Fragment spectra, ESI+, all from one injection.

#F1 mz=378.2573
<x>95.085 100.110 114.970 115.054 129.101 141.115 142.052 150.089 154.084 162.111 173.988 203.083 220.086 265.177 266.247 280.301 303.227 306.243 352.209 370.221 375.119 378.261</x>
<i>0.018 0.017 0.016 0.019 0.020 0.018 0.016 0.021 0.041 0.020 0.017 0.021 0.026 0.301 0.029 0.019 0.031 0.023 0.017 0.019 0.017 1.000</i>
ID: C20H37NNaO4+; most likely C20H37NO4 as [M+Na]+. No structure assigned. Class: Carboxylic acids and derivatives. Another ion of the same compound would help confirm this. RT = 618 s

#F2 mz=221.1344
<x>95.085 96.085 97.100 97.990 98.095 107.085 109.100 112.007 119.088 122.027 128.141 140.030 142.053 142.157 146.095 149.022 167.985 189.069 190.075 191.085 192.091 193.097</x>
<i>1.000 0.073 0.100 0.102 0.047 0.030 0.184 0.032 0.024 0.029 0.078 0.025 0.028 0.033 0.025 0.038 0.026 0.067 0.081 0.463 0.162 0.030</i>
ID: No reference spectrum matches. No formula scored well. Low-mass fragments fit 128.141 C8H18N+, 97.100 C7H13+. RT = 619 s

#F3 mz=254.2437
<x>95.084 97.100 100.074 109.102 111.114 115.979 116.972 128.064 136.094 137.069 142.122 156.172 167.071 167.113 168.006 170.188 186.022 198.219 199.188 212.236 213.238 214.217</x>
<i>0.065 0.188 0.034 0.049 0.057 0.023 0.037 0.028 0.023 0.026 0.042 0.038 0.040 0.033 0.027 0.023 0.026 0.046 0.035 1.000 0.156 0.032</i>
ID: Assigned ions: 212.236 C14H30N+, 111.114 C8H15+, 97.100 C7H13+, 95.084 C7H11+. Tentative composition C16H32NO+. RT = 626 s

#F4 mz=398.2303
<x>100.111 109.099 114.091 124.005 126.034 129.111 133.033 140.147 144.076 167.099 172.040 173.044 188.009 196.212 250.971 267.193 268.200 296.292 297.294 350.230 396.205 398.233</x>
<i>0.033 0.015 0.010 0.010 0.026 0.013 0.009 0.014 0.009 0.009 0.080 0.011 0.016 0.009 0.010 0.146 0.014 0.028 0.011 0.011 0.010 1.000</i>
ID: Fragments: 124.005 C2H6NO3S+, 100.111 C6H14N+. C19H37NNaO4S+; most likely C19H37NO4S as [M+Na]+. No structure assigned. Class: Carboxylic acids and derivatives. RT = 628 s.
Structure candidates for C19H37NO4S [M+Na]+, most likely first: 3-hydroxytetradecanoyl methionine, CCCCCCCCCCCC(O)CC(=O)NC(CCSC)C(=O)O (in silico), p=0.21 | other, p=0.79

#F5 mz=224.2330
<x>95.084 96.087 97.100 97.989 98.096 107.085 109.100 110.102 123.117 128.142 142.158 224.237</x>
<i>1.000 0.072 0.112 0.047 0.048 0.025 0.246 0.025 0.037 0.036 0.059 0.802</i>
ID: Main product ions: 142.158 C9H20N+, 109.100 C8H13+, 98.096 C6H12N+, 97.100 C7H13+, 95.084 C7H11+. Tentative composition C15H30N+. RT = 633 s

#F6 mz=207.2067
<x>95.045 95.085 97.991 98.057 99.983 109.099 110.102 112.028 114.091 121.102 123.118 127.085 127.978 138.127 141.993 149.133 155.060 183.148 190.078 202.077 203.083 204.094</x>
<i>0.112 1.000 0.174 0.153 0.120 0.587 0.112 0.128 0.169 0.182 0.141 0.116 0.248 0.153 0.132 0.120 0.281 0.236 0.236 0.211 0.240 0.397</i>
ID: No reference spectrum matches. No formula scored well. RT = 634 s

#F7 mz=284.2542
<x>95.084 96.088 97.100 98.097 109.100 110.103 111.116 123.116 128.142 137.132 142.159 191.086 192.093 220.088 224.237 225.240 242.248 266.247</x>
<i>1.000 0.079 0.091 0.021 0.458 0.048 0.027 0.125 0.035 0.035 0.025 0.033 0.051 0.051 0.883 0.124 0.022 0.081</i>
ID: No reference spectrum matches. Tentative formulas, best first: C17H34NO2+, score 0.72. If right, neutral C17H33NO2, [M+H]+. Under C17H34NO2+: fragments: 266.247 C17H32NO+, 224.237 C15H30N+, 123.116 C9H15+, 109.100 C8H13+, 97.100 C7H13+, 95.084 C7H11+. RT = 636 s

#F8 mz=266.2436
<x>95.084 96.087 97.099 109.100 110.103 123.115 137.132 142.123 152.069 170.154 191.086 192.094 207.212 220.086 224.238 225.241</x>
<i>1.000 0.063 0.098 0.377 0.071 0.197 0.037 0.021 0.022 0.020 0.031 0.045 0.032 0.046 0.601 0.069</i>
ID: Tentative composition C17H32NO+. This scan alone may not settle the call. RT = 636 s

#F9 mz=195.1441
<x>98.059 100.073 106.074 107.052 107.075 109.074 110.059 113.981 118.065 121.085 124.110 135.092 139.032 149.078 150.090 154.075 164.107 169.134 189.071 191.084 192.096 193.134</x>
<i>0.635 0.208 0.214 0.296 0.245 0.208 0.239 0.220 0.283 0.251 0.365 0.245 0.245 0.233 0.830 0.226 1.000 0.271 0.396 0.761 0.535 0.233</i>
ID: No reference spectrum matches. No formula scored well. RT = 643 s

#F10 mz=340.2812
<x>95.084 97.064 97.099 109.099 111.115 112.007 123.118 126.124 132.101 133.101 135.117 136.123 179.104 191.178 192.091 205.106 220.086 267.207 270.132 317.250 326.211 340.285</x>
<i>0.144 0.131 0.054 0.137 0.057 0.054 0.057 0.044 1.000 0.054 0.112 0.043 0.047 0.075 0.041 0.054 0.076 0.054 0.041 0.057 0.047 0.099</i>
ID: Peaks explained: 191.178 C14H23+, 135.117 C10H15+, 132.101 C6H14NO2+, 109.099 C8H13+, 97.064 C6H9O+, 95.084 C7H11+. Tentatively the lipid FA 14:1 amide of leucine (C20H37NO3, [M+H]+). RT = 659 s

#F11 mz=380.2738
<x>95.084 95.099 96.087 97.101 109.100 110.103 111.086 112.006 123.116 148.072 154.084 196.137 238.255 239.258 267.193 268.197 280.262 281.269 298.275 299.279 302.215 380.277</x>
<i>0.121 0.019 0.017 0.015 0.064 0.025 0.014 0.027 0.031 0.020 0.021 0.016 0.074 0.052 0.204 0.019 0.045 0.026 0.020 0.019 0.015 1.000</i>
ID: Tentative composition C20H39NNaO4+. Another ion of the same compound would help confirm this. RT = 659 s

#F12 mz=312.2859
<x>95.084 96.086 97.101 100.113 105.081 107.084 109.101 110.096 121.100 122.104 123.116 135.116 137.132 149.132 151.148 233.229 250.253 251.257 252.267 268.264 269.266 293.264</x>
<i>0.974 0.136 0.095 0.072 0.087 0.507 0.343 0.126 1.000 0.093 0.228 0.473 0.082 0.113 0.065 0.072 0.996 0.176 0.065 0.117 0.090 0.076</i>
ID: Peaks explained: 250.253 C17H32N+, 135.116 C10H15+, 121.100 C9H13+, 109.101 C8H13+, 107.084 C8H11+, 95.084 C7H11+. Tentative composition C19H38NO2+. RT = 661 s

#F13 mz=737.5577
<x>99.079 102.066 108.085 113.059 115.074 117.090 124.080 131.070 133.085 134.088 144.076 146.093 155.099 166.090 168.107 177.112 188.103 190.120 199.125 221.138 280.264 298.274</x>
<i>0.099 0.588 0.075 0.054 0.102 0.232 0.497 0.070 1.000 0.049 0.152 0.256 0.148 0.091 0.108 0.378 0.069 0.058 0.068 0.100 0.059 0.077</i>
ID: Tentative composition C40H78N2NaO8+. Another ion of the same compound would help confirm this. RT = 661 s

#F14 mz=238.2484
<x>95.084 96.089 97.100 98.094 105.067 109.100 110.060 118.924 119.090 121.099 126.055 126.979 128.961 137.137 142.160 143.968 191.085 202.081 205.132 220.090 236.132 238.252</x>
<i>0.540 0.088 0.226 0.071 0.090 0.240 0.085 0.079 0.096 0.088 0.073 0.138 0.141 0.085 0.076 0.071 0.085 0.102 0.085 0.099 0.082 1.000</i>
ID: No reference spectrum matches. No formula scored well. RT = 663 s

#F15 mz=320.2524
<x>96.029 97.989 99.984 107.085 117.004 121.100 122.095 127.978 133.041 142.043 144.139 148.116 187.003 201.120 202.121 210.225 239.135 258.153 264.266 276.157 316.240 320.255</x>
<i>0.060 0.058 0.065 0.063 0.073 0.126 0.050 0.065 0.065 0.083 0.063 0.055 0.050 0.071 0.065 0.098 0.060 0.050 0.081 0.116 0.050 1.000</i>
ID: Tentative composition C20H34NO2+. This scan alone may not settle the call. RT = 663 s

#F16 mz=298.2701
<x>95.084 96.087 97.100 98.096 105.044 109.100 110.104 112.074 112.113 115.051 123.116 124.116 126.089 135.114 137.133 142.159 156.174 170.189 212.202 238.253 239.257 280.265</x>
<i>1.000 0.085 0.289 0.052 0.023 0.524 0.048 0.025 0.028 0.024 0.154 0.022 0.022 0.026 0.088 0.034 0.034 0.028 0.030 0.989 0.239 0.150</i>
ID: Fragment formulas: 238.253 C16H32N+, 109.100 C8H13+, 95.084 C7H11+. C18H36NO2+; most likely C18H35NO2 as [M+H]+. No structure assigned. RT = 667 s.
Structure candidates for C18H35NO2 [M+H]+, most likely first: CC(=O)NCCCCCCCC=CCCCCCCCO (in silico), p=0.12 | C=CCCCCCCCCCCCC(O)C(C)NC(C)=O (in silico), p=0.03 | other, p=0.85

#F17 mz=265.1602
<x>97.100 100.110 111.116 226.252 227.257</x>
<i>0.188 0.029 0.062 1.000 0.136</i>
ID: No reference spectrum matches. No formula scored well. Low-mass fragments fit 111.116 C8H15+, 97.100 C7H13+. RT = 669 s

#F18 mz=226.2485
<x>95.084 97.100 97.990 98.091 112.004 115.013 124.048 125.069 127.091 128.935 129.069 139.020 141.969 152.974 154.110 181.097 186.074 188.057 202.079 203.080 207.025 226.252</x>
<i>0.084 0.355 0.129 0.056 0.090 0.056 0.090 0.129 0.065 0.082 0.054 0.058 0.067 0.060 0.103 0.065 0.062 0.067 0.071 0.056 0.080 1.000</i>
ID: The ion is C15H32N+. May be an in-source fragment. RT = 674 s

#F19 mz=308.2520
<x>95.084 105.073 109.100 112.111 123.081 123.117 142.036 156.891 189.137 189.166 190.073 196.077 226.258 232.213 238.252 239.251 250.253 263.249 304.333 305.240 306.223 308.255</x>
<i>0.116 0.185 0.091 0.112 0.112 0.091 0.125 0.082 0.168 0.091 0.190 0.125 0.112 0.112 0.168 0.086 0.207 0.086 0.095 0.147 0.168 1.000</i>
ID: Tentative composition C17H35NNaO2+. Another ion of the same compound would help confirm this. RT = 675 s

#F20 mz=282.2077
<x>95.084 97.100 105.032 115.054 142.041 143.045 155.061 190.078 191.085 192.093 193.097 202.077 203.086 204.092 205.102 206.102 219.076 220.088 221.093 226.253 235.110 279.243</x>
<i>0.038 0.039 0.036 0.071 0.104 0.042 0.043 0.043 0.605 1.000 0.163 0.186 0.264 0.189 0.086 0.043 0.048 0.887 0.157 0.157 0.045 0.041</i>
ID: Reads as calcium adduct ion (CaC15H32NO+). RT = 686 s

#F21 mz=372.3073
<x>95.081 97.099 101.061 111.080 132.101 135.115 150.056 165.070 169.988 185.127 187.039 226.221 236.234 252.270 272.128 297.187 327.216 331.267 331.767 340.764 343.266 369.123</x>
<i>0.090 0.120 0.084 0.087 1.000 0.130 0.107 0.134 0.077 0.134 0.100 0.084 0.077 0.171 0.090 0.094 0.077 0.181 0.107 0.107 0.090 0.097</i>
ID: Tentative composition C21H42NO4+. RT = 690 s

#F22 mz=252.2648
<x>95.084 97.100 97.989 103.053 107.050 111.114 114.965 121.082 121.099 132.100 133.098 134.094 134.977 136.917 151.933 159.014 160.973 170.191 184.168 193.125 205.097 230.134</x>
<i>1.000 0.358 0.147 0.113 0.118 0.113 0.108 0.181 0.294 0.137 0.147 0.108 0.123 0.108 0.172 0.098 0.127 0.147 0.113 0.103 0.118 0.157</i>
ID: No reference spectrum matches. Tentative formulas, best first: C17H34N+, score 0.25. Low-mass fragments fit 97.100 C7H13+. RT = 693 s

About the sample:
Organism or sample type: Photorhabdus or Xenorhabdus
Instrument: impact
Preparation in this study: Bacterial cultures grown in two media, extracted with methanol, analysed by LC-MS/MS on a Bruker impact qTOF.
Extract: methanol
Method: Bruker impact qTOF LC-MS/MS
Material: bacterial culture extract
Dataset: PhotoXeno Thai screen
